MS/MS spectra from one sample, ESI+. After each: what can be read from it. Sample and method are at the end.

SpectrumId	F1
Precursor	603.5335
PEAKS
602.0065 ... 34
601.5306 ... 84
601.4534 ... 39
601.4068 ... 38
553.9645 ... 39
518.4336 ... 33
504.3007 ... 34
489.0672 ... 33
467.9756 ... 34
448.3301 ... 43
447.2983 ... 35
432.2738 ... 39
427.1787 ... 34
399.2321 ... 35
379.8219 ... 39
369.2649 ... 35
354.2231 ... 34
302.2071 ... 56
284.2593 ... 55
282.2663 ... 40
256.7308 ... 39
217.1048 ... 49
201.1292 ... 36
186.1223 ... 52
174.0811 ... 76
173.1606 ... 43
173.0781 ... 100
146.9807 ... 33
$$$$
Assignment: Tentative composition C39H71O4+. Elutes at 1125 s.

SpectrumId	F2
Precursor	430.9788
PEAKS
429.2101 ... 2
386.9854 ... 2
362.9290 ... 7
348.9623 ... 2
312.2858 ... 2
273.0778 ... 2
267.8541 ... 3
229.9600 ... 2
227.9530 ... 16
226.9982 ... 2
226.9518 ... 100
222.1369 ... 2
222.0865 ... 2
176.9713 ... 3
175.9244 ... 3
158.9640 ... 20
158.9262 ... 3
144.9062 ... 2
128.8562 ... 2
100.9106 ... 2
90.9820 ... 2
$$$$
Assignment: Reads as inorganic or metal-containing ion. Elutes at 1206 s.

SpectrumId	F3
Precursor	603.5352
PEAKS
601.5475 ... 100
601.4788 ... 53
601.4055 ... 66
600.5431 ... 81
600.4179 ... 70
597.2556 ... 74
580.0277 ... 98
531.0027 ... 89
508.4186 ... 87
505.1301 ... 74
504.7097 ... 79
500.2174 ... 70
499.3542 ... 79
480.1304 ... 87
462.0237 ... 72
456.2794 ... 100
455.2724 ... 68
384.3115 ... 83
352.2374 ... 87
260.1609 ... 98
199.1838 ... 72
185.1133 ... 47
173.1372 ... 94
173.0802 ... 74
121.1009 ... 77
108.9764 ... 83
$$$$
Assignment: Tentative composition C39H71O4+. Elutes at 1137 s.

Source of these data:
Species named by the depositors: Microbial and fungal isolates from lichen
Acquired on: maXis
Study design: Microbial isolates (bacteria, fungi, cyanobacteria) were cultured from a Peltigera hymenina lichen on different agar media and extracted for LC-MS/MS. The data were co-networked with lichen scrape spectra to assign molecules to producer microbes.
Sample metadata: material: agar culture extract
Dataset: Lichen isolates
